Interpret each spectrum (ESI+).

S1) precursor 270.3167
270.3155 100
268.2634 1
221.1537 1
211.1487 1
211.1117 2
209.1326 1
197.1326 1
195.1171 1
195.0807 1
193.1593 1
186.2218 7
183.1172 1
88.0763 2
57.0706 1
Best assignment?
Ion formula C18H40N+; adduct and structure open. RT 9.4 min.

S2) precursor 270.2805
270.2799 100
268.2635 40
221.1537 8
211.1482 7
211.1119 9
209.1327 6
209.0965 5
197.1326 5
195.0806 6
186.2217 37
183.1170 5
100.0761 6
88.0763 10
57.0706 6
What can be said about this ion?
Best ion formula, uncertain: C17H36NO+. RT 9.4 min.

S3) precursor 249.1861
249.1849 100 C16H25O2+ (precursor)
247.1695 18
231.1745 24 C16H23O+ loss of H2O
219.1381 19 C14H19O2+ loss of C2H6
207.1382 27 C13H19O2+ loss of C3H6
205.1589 19 C14H21O+ loss of C2H4O
191.1432 49 C13H19O+ loss of C3H6O
189.1640 23 C14H21+ loss of C2H4O2
189.1276 21 C13H17O+ loss of C3H8O
175.1119 19 C12H15O+ loss of C4H10O
173.1326 30 C13H17+ loss of C3H8O2
133.1014 21 C10H13+
119.0859 19 C9H11+
95.0861 20 C7H11+
Identity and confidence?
Ion formula C16H25O2+; adduct and structure open. This scan alone may not settle the call. RT 9.4 min.

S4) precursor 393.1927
393.1895 100 C21H29O7+ (precursor)
361.1626 59
315.1583 43 C19H23O4+ loss of C2H6O3
301.1433 49 C18H21O4+ loss of C3H8O3
273.1484 43 C17H21O3+
255.1382 46 C17H19O2+
241.1221 42 C16H17O2+
199.1121 46 C14H15O+
173.0963 45 C12H13O+
159.1171 41 C12H15+
121.1015 60 C9H13+
107.0860 54 C8H11+
95.0860 48 C7H11+
81.0705 59 C6H9+
What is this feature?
Best ion formula, uncertain: C21H29O7+. This scan alone may not settle the call. RT 9.4 min.

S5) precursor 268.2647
268.2635 100 C17H34NO+ (precursor)
251.1642 1
209.1330 1
208.1699 1
195.1746 1 C13H23O+ loss of C4H11N
186.2217 2 C12H28N+ loss of C5H6O
121.1014 1 C9H13+
111.0444 1
109.1016 1 C8H13+
100.0762 11 C5H10NO+
95.0860 1 C7H11+
86.0606 4 C4H8NO+
81.0705 1 C6H9+
57.0706 1 C4H9+
Best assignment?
Ion C17H34NO+, likely [M+H]+ of C17H33NO; structure open. RT 9.4 min.

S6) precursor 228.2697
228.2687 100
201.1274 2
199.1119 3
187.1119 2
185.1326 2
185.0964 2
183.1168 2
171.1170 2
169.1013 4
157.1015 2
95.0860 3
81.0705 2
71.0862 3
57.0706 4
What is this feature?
Ion formula C15H34N+; adduct and structure open. RT 9.4 min.

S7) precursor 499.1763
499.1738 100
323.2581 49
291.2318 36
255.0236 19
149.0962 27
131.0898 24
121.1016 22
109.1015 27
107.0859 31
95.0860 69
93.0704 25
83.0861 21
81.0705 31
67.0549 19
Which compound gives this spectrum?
Fragments with one fitting formula: 121.1016 C9H13+, 109.1015 C8H13+, 107.0859 C8H11+, 95.0860 C7H11+, 93.0704 C7H9+, 83.0861 C6H11+, 81.0705 C6H9+, 67.0549 C5H7+. RT 9.5 min.

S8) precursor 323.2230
323.2210 22 C19H31O4+ (precursor)
291.1954 89 C18H27O3+ loss of CH4O
275.1047 74
273.1849 39 C18H25O2+ loss of CH6O2
261.0888 100
243.0783 30
225.1123 20 C12H17O4+ loss of C7H14
225.0676 28
207.1015 45 C12H15O3+
197.0727 22
189.0910 32
179.1067 37 C11H15O2+
161.0962 45 C11H13O+
133.1013 31 C10H13+
Which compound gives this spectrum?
Ion formula C19H31O4+; adduct and structure open. This scan alone may not settle the call. RT 9.5 min.

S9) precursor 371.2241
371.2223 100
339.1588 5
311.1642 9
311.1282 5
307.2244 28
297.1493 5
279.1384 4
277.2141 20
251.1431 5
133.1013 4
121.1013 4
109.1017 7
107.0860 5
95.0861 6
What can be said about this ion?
Fragments with one fitting formula: 133.1013 C10H13+, 121.1013 C9H13+, 109.1017 C8H13+, 107.0860 C8H11+, 95.0861 C7H11+. RT 9.5 min.

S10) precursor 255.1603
255.1592 50 C14H23O4+ (precursor)
253.1797 24
253.1588 31
223.1329 89 C13H19O3+ loss of CH4O
214.2530 100
205.1224 74 C13H17O2+ loss of CH6O2
197.1537 63 C12H21O2+ loss of C2H2O2
197.1327 29
197.0963 25
195.1380 33 C12H19O2+ loss of C2H4O2
195.1170 34
177.1275 48 C12H17O+ loss of C2H6O3
165.1274 25 C11H17O+ loss of C3H6O3
95.0860 29 C7H11+
What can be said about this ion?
Ion C14H23O4+, likely [M+H]+ of C14H22O4; structure open. RT 9.5 min.

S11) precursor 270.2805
270.2794 100 C17H36NO+ (precursor)
239.1642 1
221.1536 5
195.1380 1
193.1587 1
186.2217 8 C12H28N+ loss of C5H8O
139.0754 3
111.0444 1
88.0763 3 C4H10NO+
57.0706 2 C4H9+
What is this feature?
Best ion formula, uncertain: C17H36NO+. This scan alone may not settle the call. RT 9.5 min.
Ranked candidates for C17H35NO [M+H]+: N-dodecylpentanamide, CCCCCCCCCCCCNC(=O)CCCC, p=0.12 | something else, p=0.88

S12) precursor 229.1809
227.1432 11
191.1795 16
171.1169 15
169.1013 14
152.1515 14
151.1482 100 C11H19+ loss of C2H6O3
149.1326 14 C11H17+ loss of C2H8O3
135.1168 12 C10H15+ loss of C3H10O3
121.1014 14 C9H13+
111.1171 11 C8H15+
109.1015 33 C8H13+
95.0860 42 C7H11+
81.0705 14 C6H9+
69.0705 24 C5H9+
What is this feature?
Ion C13H25O3+, likely [M+H]+ of C13H24O3; structure open. RT 9.5 min.

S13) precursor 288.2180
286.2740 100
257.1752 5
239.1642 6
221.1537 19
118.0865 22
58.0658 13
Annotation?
Ion formula C15H30NO4+; adduct and structure open. Much of the strong signal is not assigned to this ion. RT 9.5 min.

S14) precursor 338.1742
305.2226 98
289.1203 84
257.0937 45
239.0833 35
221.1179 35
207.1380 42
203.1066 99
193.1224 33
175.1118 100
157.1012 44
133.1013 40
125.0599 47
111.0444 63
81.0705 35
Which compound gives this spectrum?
Fragments with one fitting formula: 157.1012 C12H13+, 133.1013 C10H13+, 81.0705 C6H9+. RT 9.6 min.

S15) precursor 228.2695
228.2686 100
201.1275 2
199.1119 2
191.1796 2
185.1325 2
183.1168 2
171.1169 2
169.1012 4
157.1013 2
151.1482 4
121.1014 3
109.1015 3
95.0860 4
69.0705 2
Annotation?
Ion formula C15H34N+; adduct and structure open. This scan alone may not settle the call. RT 9.6 min.

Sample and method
Listed for the study as a whole: Synechococcus, environmental samples
Acquired on: Q Exactive HF-X
Preparation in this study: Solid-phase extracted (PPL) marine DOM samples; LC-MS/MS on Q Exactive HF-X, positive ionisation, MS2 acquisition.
Method: positive mode, MS2, Q Exactive HF-X
Study: DOM Interlab-LCMS 2021 - lab 18
